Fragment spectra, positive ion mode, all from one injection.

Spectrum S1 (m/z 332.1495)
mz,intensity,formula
105.0335,307,C7H5O+
107.0493,65,C7H7O+
133.0639,40,C9H9O+ (loss of C9H13NO4)
149.0587,999,C9H9O2+ (loss of C9H13NO3)
150.0621,82,
211.0736,105,C14H11O2+ (loss of C4H11NO3)
Assignment: [M+NH4]+ of C18H18O5; probably Diethylene glycol dibenzoate, O=C(OCCOCCOC(=O)c1ccccc1)c1ccccc1 or a near isomer. Class: Benzene and substituted derivatives. tR 4.2 min.
Structure candidates for C18H18O5 [M+NH4]+, most likely first: Diethylene glycol dibenzoate, O=C(OCCOCCOC(=O)c1ccccc1)c1ccccc1, p=0.44 | not listed, p=0.56

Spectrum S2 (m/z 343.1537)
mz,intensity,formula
81.0691,58,C6H9+
105.0333,874,C7H5O+
106.0380,110,
123.1152,110,C9H15+
161.0934,52,
163.0460,69,
163.0747,999,C10H11O2+ (loss of C10H12O3)
164.0785,96,
195.1493,50,
197.0127,62,
215.0229,76,
328.1626,74,
341.1979,45,
Assignment: [M+H]+ of C20H22O5; best candidate, uncertain: Di(propylene glycol) dibenzoate, CC(COCC(C)OC(=O)c1ccccc1)OC(=O)c1ccccc1. Class: Benzene and substituted derivatives. tR 4.1 min.
Structure candidates for C20H22O5 [M+H]+, most likely first: Di(propylene glycol) dibenzoate, CC(COCC(C)OC(=O)c1ccccc1)OC(=O)c1ccccc1, p=0.59 | 2-(2-benzoyloxypropoxy)propyl benzoate, CC(COC(=O)c1ccccc1)OCC(C)OC(=O)c1ccccc1, p=0.11 | 3-(3-benzoyloxypropoxy)propyl benzoate, O=C(OCCCOCCCOC(=O)c1ccccc1)c1ccccc1, p=0.10 | 2-(1-benzoyloxypropan-2-yloxy)propyl benzoate, CC(COC(=O)c1ccccc1)OC(C)COC(=O)c1ccccc1, p=0.09 | not listed, p=0.11

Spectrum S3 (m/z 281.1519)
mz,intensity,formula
105.0319,103,C7H5O+ (loss of C12H16O)
107.0488,294,C7H7O+ (loss of C12H14O)
149.0603,118,C9H9O2+ (loss of C10H12)
165.0695,90,C13H9+ (loss of C6H12O2)
183.0793,220,C13H11O+ (loss of C6H10O)
195.0790,94,C14H11O+ (loss of C5H10O)
197.0110,97,
197.0581,315,C13H9O2+ (loss of C6H12)
198.0629,78,
199.0744,169,C13H11O2+ (loss of C6H10)
207.0781,69,
210.0675,78,
211.0740,999,C14H11O2+ (loss of C5H10)
212.0799,80,
213.0902,126,C14H13O2+ (loss of C5H8)
215.0239,228,
225.0907,268,C15H13O2+ (loss of C4H8)
281.1517,136,C19H21O2+ precursor
Assignment: Likely formula C19H20O2 ([M+H]+, ion C19H21O2+). tR 4.1 min.

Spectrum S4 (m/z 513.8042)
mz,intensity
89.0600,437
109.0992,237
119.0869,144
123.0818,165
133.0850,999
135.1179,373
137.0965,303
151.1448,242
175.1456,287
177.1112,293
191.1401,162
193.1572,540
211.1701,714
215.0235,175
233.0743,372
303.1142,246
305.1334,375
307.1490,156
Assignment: Low-mass fragments fit 135.1179 C10H15+, 89.0600 C4H9O2+. Often a marker: 89.0600 (polyethylene glycol unit); isomers are possible. No confident formula. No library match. tR 3.9 min.

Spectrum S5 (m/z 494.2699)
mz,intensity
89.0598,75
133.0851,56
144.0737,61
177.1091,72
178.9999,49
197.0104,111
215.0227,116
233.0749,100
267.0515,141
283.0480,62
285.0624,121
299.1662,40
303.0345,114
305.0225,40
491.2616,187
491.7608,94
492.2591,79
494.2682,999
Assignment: Ion formula probably C24H41NNaO8+. Another ion of the same compound would help confirm this. tR 3.9 min.

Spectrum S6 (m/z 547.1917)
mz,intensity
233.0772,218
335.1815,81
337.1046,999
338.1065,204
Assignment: Ranked ion formulas (unconfirmed): C26H31N2O11+ (100% of fragment height). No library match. tR 4.3 min.

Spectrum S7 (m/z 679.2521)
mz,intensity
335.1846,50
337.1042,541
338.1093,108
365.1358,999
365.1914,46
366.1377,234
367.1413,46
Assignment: Ranked ion formulas (unconfirmed): C33H44O13P+ (100% of fragment height). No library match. tR 4.3 min.

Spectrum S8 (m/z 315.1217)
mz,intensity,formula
105.0333,343,C7H5O+
107.0489,134,C7H7O+
133.0641,91,C9H9O+ (loss of C9H10O4)
149.0591,999,C9H9O2+ (loss of C9H10O3)
150.0624,104,
199.0752,43,C13H11O2+ (loss of C5H8O3)
211.0746,283,C14H11O2+ (loss of C4H8O3)
212.0778,54,
219.0797,56,C16H11O+ (loss of C2H8O4)
237.0898,106,C16H13O2+ (loss of C2H6O3)
249.0898,53,C17H13O2+ (loss of CH6O3)
253.0857,42,C16H13O3+ (loss of C2H6O2)
259.1118,53,
277.1212,66,
Assignment: [M+H]+ of C18H18O5; best candidate, uncertain: Diethylene glycol dibenzoate, O=C(OCCOCCOC(=O)c1ccccc1)c1ccccc1. tR 4.2 min.
Structure candidates for C18H18O5 [M+H]+, most likely first: Diethylene glycol dibenzoate, O=C(OCCOCCOC(=O)c1ccccc1)c1ccccc1, p=0.52 | not listed, p=0.48

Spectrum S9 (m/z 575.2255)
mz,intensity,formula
261.1088,322,C13H18NaO4+
262.1134,47,
337.1037,999,
338.1077,182,
365.1353,106,
Assignment: Ion formula probably C31H36NaO9+. tR 4.5 min.

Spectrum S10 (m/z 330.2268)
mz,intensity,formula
105.0329,210,C7H5O+
125.0576,56,
149.0591,999,C9H9O2+ (loss of C8H23NO3)
150.0603,43,
209.1167,183,
Assignment: Likely formula C17H28O5 ([M+NH4]+, ion C17H32NO5+). A better scan would help confirm this. tR 4.3 min.

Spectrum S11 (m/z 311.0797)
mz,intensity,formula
92.0499,176,C6H6N+ (piece *c1ccc(N)cc1)
108.0442,340,C6H6NO+
127.0493,47,C5H7N2O2+ (loss of C7H8N2O2S)
141.0528,45,
149.0591,53,C9H9O2+ (loss of C3H6N4O2S)
154.0603,110,C6H8N3O2+ (piece *Nc1cc(OC)nc(OC)n1)
155.0676,98,
156.0107,374,C6H6NO2S+ (piece *S(=O)(=O)c1ccc(N)cc1)
156.0760,999,C6H10N3O2+ (piece *Nc1cc(OC)nc(OC)n1)
157.0793,68,
173.0569,86,C6H9N2O4+ (loss of C6H6N2S)
218.0221,80,
245.1022,110,C12H13N4O2+ (loss of H2O2S)
311.0792,183,C12H15N4O4S+ precursor
Assignment: Likely Sulfadimethoxine, COc1cc(NS(=O)(=O)c2ccc(N)cc2)nc(OC)n1 (C12H14N4O4S, [M+H]+). Class: Benzene and substituted derivatives. tR 3.9 min.
Structure candidates for C12H14N4O4S [M+H]+, most likely first: Sulfadimethoxine, COc1cc(NS(=O)(=O)c2ccc(N)cc2)nc(OC)n1, p=0.79 | sulphamoprine, COc1cc(OC)nc(NS(=O)(=O)c2ccc(N)cc2)n1, p=0.09 | Sulfadoxine, COc1ncnc(NS(=O)(=O)c2ccc(N)cc2)c1OC, p=0.05 | not listed, p=0.07

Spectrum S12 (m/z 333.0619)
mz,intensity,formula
105.0339,273,C7H5O+
149.0589,999,
150.0625,94,
215.0227,44,
331.2066,71,
Assignment: Likely Sulfadimethoxine, COc1cc(NS(=O)(=O)c2ccc(N)cc2)nc(OC)n1 (C12H14N4O4S, [M+Na]+). Another ion of the same compound would help confirm this. tR 3.9 min.

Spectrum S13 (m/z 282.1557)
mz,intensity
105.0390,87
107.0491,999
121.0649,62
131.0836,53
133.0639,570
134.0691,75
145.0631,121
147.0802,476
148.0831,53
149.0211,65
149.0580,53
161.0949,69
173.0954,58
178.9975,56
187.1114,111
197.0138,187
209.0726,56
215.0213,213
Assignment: Ion formula probably C19H21O2+. What was isolated is the M+1 isotope of that ion. tR 4.0 min.

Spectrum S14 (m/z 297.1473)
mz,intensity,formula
105.0317,247,
107.0485,327,C7H7O+ (loss of C12H14O2)
131.0474,218,
132.0558,248,
133.0636,379,C9H9O+ (loss of C10H12O2)
178.9998,383,
197.0120,598,
199.0742,733,C13H11O2+ (loss of C6H10O)
211.0753,872,C14H11O2+ (loss of C5H10O)
215.0216,999,
219.0791,342,C16H11O+ (loss of C3H10O2)
223.0743,544,C15H11O2+ (loss of C4H10O)
225.0882,197,
237.0897,808,C16H13O2+ (loss of C3H8O)
238.0924,223,
247.0822,211,
277.1520,204,
279.1374,291,C19H19O2+ (loss of H2O)
Assignment: Likely formula C19H20O3 ([M+H]+, ion C19H21O3+). tR 3.8 min.
Structure candidates, most likely first: acerogenin E, O=C1CCCCc2ccc(O)c(c2)-c2cc(ccc2O)CC1 as [M+H]+, p=0.09 | Oc1ccc2cc1-c1cc(ccc1O)CCC(O)CC(O)CC2 as [M+H-H2O]+, p=0.04 | not listed, p=0.87

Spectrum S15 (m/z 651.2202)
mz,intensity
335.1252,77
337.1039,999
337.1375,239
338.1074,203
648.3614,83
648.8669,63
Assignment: Ion formula probably C36H36NaO10+. tR 4.1 min.

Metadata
Sample origin: Homo sapiens
Instrument: maXis
Preparation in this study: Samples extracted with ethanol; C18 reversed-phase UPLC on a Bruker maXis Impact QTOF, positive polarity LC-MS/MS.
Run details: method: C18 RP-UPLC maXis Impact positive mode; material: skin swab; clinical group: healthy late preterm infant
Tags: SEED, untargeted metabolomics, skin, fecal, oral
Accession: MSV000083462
